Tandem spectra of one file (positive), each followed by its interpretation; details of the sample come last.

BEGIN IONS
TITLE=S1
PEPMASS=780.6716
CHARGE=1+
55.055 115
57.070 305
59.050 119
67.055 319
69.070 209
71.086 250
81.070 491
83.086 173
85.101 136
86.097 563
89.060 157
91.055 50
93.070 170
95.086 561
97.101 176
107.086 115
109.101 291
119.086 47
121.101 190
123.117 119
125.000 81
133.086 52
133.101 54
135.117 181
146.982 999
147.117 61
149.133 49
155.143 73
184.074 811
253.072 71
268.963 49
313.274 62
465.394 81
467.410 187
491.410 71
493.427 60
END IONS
By mass alone: 155.143 C10H19O+, 147.117 C11H15+, 135.117 C10H15+, 133.101 C10H13+, 133.086 C6H13O3+, 123.117 C9H15+, 121.101 C9H13+, 109.101 C8H13+, 107.086 C8H11+, 97.101 C7H13+, 95.086 C7H11+, 93.070 C7H9+, 89.060 C4H9O2+, 86.097 C5H12N+, 85.101 C6H13+, 83.086 C6H11+, 81.070 C6H9+, 71.086 C5H11+, 69.070 C5H9+, 67.055 C5H7+, 59.050 C3H7O+, 57.070 C4H9+, 55.055 C4H7+. No formula scored well. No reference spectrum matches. Eluted at 392 s.

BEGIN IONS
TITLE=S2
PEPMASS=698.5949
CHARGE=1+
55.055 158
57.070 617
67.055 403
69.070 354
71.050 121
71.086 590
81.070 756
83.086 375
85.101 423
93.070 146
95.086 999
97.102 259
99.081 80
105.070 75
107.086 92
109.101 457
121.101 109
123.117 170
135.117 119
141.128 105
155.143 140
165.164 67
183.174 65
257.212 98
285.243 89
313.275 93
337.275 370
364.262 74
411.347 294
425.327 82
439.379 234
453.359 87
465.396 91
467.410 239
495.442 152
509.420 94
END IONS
Ion formula probably C41H80NO7+. Eluted at 410 s.
Annotated peaks: 55.055 C4H7+; 57.070 C4H9+; 67.055 C5H7+; 69.070 C5H9+; 71.050 C4H7O+; 71.086 C5H11+; 81.070 C6H9+; 83.086 C6H11+; 85.101 C6H13+; 93.070 C7H9+; 95.086 C7H11+; 97.102 C7H13+; 99.081 C6H11O+; 105.070 C8H9+; 107.086 C8H11+; 109.101 C8H13+; 121.101 C9H13+; 123.117 C9H15+; 135.117 C10H15+; 141.128 C9H17O+; 155.143 C10H19O+; 165.164 C12H21+; 183.174 C12H23O+; 257.212 C15H29O3+; 285.243 C17H33O3+; 313.275 C19H37O3+; 337.275 C21H37O3+; 411.347 C25H47O4+; 425.327 C25H45O5+; 439.379 C27H51O4+; 453.359 C27H49O5+; 465.396 C29H53O4+; 467.410 C29H55O4+; 495.442 C31H59O4+; 509.420 C31H57O5+ (loss of C10H23NO2)

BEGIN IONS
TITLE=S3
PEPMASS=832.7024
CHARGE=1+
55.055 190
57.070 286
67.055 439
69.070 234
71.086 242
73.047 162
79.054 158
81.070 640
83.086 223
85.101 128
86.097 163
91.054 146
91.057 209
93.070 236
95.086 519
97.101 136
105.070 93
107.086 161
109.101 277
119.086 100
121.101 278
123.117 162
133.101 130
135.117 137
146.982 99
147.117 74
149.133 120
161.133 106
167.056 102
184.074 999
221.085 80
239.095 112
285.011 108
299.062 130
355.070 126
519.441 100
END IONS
By mass alone: 161.133 C12H17+, 149.133 C11H17+, 147.117 C11H15+, 135.117 C10H15+, 133.101 C10H13+, 123.117 C9H15+, 121.101 C9H13+, 119.086 C9H11+, 109.101 C8H13+, 107.086 C8H11+, 105.070 C8H9+, 97.101 C7H13+, 95.086 C7H11+, 93.070 C7H9+, 91.054 C7H7+, 86.097 C5H12N+, 85.101 C6H13+, 83.086 C6H11+, 81.070 C6H9+, 79.054 C6H7+, 71.086 C5H11+, 69.070 C5H9+, 67.055 C5H7+, 57.070 C4H9+, 55.055 C4H7+. No formula scored well. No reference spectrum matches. Eluted at 428 s.

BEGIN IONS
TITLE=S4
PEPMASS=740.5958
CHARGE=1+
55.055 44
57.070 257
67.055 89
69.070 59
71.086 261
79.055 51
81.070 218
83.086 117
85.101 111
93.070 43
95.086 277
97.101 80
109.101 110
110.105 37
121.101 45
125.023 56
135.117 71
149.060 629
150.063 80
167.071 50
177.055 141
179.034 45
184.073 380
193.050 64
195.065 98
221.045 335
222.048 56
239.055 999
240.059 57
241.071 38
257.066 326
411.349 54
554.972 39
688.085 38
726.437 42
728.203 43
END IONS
By mass alone: 135.117 C10H15+, 125.023 C6H5O3+, 109.101 C8H13+, 97.101 C7H13+, 95.086 C7H11+, 85.101 C6H13+, 83.086 C6H11+, 81.070 C6H9+, 79.055 C6H7+, 71.086 C5H11+, 69.070 C5H9+, 67.055 C5H7+, 57.070 C4H9+. No formula scored well. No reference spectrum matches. Eluted at 421 s.

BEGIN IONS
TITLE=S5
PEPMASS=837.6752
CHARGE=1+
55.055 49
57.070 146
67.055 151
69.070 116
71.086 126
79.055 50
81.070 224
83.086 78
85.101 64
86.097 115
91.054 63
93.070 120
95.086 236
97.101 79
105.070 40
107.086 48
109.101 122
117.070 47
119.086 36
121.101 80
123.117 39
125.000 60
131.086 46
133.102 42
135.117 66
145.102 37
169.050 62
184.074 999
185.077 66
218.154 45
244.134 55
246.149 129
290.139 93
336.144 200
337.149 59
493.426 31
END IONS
By mass alone: 135.117 C10H15+, 121.101 C9H13+, 109.101 C8H13+, 97.101 C7H13+, 95.086 C7H11+, 93.070 C7H9+, 91.054 C7H7+, 86.097 C5H12N+, 85.101 C6H13+, 83.086 C6H11+, 81.070 C6H9+, 71.086 C5H11+, 69.070 C5H9+, 67.055 C5H7+, 57.070 C4H9+. No formula scored well. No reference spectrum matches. Eluted at 425 s.

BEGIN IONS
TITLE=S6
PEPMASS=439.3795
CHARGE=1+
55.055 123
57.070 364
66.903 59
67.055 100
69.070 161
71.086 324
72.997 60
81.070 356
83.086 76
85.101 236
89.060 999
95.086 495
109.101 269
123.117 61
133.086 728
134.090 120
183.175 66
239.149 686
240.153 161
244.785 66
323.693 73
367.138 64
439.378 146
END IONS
Ion formula probably C27H51O4+. Eluted at 412 s.
Annotated peaks: 55.055 C4H7+; 57.070 C4H9+; 67.055 C5H7+; 69.070 C5H9+; 71.086 C5H11+; 81.070 C6H9+; 83.086 C6H11+; 85.101 C6H13+; 95.086 C7H11+; 109.101 C8H13+; 123.117 C9H15+; 183.175 C12H23O+; 439.378 precursor

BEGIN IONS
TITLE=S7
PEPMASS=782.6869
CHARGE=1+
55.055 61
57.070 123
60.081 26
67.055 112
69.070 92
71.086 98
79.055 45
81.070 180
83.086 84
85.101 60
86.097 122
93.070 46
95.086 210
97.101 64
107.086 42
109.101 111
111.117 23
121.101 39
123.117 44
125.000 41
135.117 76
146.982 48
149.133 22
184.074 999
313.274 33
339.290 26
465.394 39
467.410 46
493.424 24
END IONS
By mass alone: 135.117 C10H15+, 109.101 C8H13+, 97.101 C7H13+, 95.086 C7H11+, 86.097 C5H12N+, 85.101 C6H13+, 83.086 C6H11+, 81.070 C6H9+, 71.086 C5H11+, 69.070 C5H9+, 67.055 C5H7+, 57.070 C4H9+, 55.055 C4H7+. No formula scored well. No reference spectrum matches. Eluted at 425 s.

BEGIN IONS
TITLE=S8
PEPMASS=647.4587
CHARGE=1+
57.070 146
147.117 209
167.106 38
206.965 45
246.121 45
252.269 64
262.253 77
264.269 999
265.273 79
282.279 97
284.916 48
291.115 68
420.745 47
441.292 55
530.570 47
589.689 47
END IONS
The ion is C42H64O3P+. A better scan would help confirm this. Much of the strong signal is not assigned to this ion. Eluted at 440 s.

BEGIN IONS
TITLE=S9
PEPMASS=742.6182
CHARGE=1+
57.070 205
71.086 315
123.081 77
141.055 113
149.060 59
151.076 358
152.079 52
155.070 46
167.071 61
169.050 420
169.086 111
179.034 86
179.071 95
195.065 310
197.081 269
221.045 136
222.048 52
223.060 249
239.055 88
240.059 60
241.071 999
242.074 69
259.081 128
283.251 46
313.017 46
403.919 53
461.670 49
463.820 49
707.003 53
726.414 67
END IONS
By mass alone: 141.055 C7H9O3+, 123.081 C8H11O+, 71.086 C5H11+, 57.070 C4H9+. No formula scored well. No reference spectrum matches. Eluted at 444 s.

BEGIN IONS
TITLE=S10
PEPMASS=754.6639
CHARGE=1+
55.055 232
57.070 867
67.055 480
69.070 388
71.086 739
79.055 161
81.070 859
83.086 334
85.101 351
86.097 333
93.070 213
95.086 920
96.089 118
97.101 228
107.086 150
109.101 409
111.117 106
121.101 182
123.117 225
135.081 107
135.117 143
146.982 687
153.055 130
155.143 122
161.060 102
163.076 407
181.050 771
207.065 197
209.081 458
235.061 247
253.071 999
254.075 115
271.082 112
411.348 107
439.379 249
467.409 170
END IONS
By mass alone: 155.143 C10H19O+, 153.055 C8H9O3+, 135.117 C10H15+, 135.081 C9H11O+, 123.117 C9H15+, 121.101 C9H13+, 111.117 C8H15+, 109.101 C8H13+, 107.086 C8H11+, 97.101 C7H13+, 95.086 C7H11+, 93.070 C7H9+, 86.097 C5H12N+, 85.101 C6H13+, 83.086 C6H11+, 81.070 C6H9+, 79.055 C6H7+, 71.086 C5H11+, 69.070 C5H9+, 67.055 C5H7+, 57.070 C4H9+, 55.055 C4H7+. No formula scored well. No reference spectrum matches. Eluted at 397 s.

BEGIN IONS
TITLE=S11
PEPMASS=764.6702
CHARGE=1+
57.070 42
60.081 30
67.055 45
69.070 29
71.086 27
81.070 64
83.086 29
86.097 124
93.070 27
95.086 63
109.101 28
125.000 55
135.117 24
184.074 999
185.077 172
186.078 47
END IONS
By mass alone: 95.086 C7H11+, 86.097 C5H12N+, 81.070 C6H9+. No formula scored well. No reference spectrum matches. Eluted at 414 s.

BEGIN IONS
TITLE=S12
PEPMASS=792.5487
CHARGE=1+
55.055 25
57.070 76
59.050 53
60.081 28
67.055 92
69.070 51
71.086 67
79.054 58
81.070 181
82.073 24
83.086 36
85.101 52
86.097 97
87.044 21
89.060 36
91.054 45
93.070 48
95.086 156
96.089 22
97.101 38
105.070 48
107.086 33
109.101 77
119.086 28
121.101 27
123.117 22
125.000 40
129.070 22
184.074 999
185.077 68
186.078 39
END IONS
By mass alone: 109.101 C8H13+, 95.086 C7H11+, 86.097 C5H12N+, 85.101 C6H13+, 81.070 C6H9+, 79.054 C6H7+, 71.086 C5H11+, 69.070 C5H9+, 67.055 C5H7+, 59.050 C3H7O+, 57.070 C4H9+. No formula scored well. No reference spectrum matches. Eluted at 416 s.

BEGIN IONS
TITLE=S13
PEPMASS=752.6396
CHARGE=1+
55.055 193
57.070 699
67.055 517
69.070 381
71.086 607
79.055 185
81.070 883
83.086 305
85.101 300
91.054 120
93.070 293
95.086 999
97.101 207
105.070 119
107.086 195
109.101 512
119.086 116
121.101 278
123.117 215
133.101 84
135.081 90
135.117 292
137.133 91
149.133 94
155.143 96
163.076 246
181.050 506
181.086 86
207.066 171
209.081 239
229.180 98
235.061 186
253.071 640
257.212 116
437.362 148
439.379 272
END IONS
Ion formula probably C45H86NO7+. Eluted at 420 s.
Annotated peaks: 55.055 C4H7+; 57.070 C4H9+; 67.055 C5H7+; 69.070 C5H9+; 71.086 C5H11+; 79.055 C6H7+; 81.070 C6H9+; 83.086 C6H11+; 85.101 C6H13+; 91.054 C7H7+; 93.070 C7H9+; 95.086 C7H11+; 97.101 C7H13+; 105.070 C8H9+; 107.086 C8H11+; 109.101 C8H13+; 119.086 C9H11+; 121.101 C9H13+; 123.117 C9H15+; 133.101 C10H13+; 135.081 C9H11O+; 135.117 C10H15+; 137.133 C10H17+; 149.133 C11H17+; 155.143 C10H19O+; 163.076 C10H11O2+; 181.050 C9H9O4+; 181.086 C10H13O3+; 207.066 C11H11O4+; 209.081 C11H13O4+; 229.180 C13H25O3+; 235.061 C12H11O5+; 253.071 C12H13O6+; 257.212 C15H29O3+; 437.362 C27H49O4+; 439.379 C27H51O4+

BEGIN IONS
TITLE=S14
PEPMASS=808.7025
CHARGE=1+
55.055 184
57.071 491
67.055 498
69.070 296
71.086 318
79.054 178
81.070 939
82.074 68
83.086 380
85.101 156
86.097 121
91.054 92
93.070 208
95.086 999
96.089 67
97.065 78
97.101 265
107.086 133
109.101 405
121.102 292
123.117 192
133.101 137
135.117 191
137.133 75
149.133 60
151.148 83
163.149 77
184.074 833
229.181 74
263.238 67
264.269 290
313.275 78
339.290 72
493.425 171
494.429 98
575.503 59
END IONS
By mass alone: 163.149 C12H19+, 151.148 C11H19+, 149.133 C11H17+, 137.133 C10H17+, 135.117 C10H15+, 133.101 C10H13+, 123.117 C9H15+, 121.102 C9H13+, 109.101 C8H13+, 107.086 C8H11+, 97.101 C7H13+, 97.065 C6H9O+, 95.086 C7H11+, 93.070 C7H9+, 91.054 C7H7+, 86.097 C5H12N+, 85.101 C6H13+, 83.086 C6H11+, 81.070 C6H9+, 79.054 C6H7+, 71.086 C5H11+, 69.070 C5H9+, 67.055 C5H7+, 57.071 C4H9+, 55.055 C4H7+. No formula scored well. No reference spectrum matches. Eluted at 438 s.

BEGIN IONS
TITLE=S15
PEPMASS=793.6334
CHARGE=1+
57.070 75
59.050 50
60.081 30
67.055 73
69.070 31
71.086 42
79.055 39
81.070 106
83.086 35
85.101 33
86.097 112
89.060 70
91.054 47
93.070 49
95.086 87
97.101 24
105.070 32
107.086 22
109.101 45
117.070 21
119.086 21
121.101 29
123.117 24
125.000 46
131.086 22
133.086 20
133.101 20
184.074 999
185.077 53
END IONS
By mass alone: 95.086 C7H11+, 89.060 C4H9O2+, 86.097 C5H12N+, 81.070 C6H9+, 67.055 C5H7+, 59.050 C3H7O+, 57.070 C4H9+. No formula scored well. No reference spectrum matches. Eluted at 412 s.

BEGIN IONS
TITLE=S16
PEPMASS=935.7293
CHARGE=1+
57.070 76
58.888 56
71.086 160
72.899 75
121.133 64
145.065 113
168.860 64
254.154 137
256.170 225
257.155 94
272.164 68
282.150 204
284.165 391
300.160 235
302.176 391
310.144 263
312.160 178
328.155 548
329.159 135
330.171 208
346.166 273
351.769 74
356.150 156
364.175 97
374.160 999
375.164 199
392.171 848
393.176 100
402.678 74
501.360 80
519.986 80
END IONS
By mass alone: 71.086 C5H11+, 57.070 C4H9+. No formula scored well. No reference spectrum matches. Eluted at 438 s.

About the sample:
Instrument: Q Exactive
Sample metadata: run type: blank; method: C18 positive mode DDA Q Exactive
Title: Maternal Infant Mouse Antibiotics
MassIVE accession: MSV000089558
